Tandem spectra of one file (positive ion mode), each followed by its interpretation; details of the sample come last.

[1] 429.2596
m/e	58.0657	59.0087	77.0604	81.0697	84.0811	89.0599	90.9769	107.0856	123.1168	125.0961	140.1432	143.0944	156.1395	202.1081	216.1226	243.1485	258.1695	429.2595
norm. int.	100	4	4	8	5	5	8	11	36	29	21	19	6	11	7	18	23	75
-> Likely formula C21H36N2O7 ([M+H]+, ion C21H37N2O7+). Confidence 0.82. Eluted at 2.4 min.

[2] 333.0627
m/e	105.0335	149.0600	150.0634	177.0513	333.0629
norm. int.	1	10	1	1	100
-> [M+Na]+ of C12H14N4O4S; best candidate, uncertain: Sulfadimethoxine, COc1cc(NS(=O)(=O)c2ccc(N)cc2)nc(OC)n1. Another ion of the same compound would help confirm this. Confidence 0.56. Eluted at 2.5 min.

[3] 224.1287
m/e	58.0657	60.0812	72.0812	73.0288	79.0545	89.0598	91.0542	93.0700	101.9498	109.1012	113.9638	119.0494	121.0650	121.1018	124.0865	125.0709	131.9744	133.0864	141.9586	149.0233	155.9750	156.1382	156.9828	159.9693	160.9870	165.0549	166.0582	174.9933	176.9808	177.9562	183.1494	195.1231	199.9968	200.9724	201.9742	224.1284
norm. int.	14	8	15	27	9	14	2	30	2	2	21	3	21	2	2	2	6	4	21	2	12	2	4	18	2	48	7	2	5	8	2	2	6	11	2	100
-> Neutral losses: C3H9N to 165.0549. Ion formula probably C12H18NO3+. Confidence 0.85. Eluted at 2.5 min.

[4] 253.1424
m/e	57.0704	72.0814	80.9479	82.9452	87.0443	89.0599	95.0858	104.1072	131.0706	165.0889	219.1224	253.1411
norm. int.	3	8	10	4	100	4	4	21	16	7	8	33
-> Ion formula probably C14H21O4+. This scan alone may not settle the call. Confidence 0.74. Eluted at 2.5 min.

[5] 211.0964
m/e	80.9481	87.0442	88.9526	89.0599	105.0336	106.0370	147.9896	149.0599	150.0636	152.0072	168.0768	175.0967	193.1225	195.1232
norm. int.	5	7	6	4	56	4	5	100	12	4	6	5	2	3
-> Main product ions: 149.0599 C9H9O2+, 105.0336 C7H5O+. Tentatively 2-(2-Hydroxyethoxy)ethyl benzoate, O=C(OCCOCCO)c1ccccc1 or a related isomer (C11H14O4, [M+H]+). Confidence 0.52. Eluted at 2.6 min.
Candidates for C11H14O4 [M+H]+, with the chance of each: 2-(2-Hydroxyethoxy)ethyl benzoate, O=C(OCCOCCO)c1ccccc1: 43% | none of these: 57%

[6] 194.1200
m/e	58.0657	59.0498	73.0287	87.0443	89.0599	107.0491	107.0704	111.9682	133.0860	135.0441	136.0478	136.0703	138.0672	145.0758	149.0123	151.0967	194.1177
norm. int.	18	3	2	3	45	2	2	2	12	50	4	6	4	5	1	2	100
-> Likely formula C11H15NO2 ([M+H]+, ion C11H16NO2+). Confidence 0.80. Eluted at 2.5 min.
Candidates for C11H15NO2 [M+H]+, with the chance of each: Butyl 4-aminobenzoate, CCCCOC(=O)c1ccc(N)cc1: 20% | pentyl pyridine-4-carboxylate, CCCCCOC(=O)c1ccncc1: 4% | none of these: 76%

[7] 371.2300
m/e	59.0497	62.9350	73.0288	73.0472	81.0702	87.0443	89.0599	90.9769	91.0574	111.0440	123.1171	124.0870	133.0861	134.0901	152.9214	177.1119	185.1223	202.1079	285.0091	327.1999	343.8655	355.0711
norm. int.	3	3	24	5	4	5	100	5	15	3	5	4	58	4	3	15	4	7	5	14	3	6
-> Assigned ions: 133.0861 C6H13O3+, 89.0599 C4H9O2+. [M+H]+ of C16H34O9; best candidate, uncertain: Octaethylene glycol, OCCOCCOCCOCCOCCOCCOCCOCCO. Confidence 0.63. Eluted at 2.4 min.
Candidates for C16H34O9 [M+H]+, with the chance of each: Octaethylene glycol, OCCOCCOCCOCCOCCOCCOCCOCCO: 63% | none of these: 37%

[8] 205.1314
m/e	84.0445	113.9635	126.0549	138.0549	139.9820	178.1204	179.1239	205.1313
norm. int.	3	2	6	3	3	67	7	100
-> Neutral losses: HCN to 178.1204. Ion formula probably C10H18N2NaO+. Confidence 0.51. Eluted at 2.5 min.

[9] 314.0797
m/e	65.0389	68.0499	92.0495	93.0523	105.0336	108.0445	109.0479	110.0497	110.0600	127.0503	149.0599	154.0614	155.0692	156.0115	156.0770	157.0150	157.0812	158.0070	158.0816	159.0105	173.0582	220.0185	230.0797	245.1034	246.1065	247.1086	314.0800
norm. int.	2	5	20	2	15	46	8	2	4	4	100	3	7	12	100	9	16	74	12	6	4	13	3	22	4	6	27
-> Small ions: 158.0816 C7H12NO3+, 92.0495 C6H6N+, 68.0499 C4H6N+. No confident formula. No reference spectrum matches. Eluted at 2.6 min.

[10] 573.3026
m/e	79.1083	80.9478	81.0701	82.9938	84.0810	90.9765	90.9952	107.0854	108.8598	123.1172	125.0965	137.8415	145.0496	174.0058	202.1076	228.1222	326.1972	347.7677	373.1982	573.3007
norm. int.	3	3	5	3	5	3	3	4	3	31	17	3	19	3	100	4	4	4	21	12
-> Small ions: 125.0965 C8H13O+, 123.1172 C9H15+, 84.0810 C5H10N+. Candidate ion formulas, none certain: C27H45N2O11+ (score 0.70, explains 75%). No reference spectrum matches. Eluted at 2.5 min.

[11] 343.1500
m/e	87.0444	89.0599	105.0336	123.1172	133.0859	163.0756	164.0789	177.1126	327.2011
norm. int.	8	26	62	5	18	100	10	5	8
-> Small ions: 89.0599 C4H9O2+, 87.0444 C4H7O2+. Candidate ion formulas, none certain: C15H23N2O7+ (score 0.25, explains 80%). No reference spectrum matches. Eluted at 2.5 min.

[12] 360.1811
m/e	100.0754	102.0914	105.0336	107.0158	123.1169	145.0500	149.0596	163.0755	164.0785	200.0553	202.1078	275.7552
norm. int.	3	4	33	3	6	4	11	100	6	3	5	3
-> Assigned ions: 163.0755 C10H11O2+, 105.0336 C7H5O+. [M+NH4]+ of C20H22O5; best candidate, uncertain: Di(propylene glycol) dibenzoate, CC(COCC(C)OC(=O)c1ccccc1)OC(=O)c1ccccc1. Class: Benzene and substituted derivatives. Confidence 0.61. Eluted at 2.5 min.
Candidates for C20H22O5 [M+NH4]+, with the chance of each: Di(propylene glycol) dibenzoate, CC(COCC(C)OC(=O)c1ccccc1)OC(=O)c1ccccc1: 61% | 2-(2-benzoyloxypropoxy)propyl benzoate, CC(COC(=O)c1ccccc1)OCC(C)OC(=O)c1ccccc1: 14% | 2-(1-benzoyloxypropan-2-yloxy)propyl benzoate, CC(COC(=O)c1ccccc1)OC(C)COC(=O)c1ccccc1: 6% | 3-(3-benzoyloxypropoxy)propyl benzoate, O=C(OCCCOCCCOC(=O)c1ccccc1)c1ccccc1: 4% | none of these: 15%

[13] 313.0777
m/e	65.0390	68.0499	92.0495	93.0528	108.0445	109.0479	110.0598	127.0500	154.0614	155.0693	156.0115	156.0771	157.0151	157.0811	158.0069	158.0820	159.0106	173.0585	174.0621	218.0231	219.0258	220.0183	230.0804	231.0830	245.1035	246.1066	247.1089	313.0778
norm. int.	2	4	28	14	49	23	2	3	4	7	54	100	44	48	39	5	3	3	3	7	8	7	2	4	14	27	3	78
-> [M+H]+ of C12H14N4O4S; best candidate, uncertain: Sulfadimethoxine, COc1cc(NS(=O)(=O)c2ccc(N)cc2)nc(OC)n1. The selected precursor is its M+2 isotope peak. Confidence 0.60. Eluted at 2.6 min.

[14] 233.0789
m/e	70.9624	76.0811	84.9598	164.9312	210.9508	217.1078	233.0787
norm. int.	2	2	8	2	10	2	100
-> Likely inorganic or metal-containing ion. This scan alone may not settle the call. Confidence 0.78. Eluted at 2.5 min.

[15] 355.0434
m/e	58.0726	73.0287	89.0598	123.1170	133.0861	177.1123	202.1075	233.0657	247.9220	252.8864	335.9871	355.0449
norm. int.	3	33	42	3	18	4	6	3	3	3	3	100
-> Small ions: 123.1170 C9H15+, 89.0598 C4H9O2+, 73.0287 C3H5O2+. No confident formula. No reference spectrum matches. Eluted at 2.6 min.

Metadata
Instrument: Q Exactive
Run type: blank
Method: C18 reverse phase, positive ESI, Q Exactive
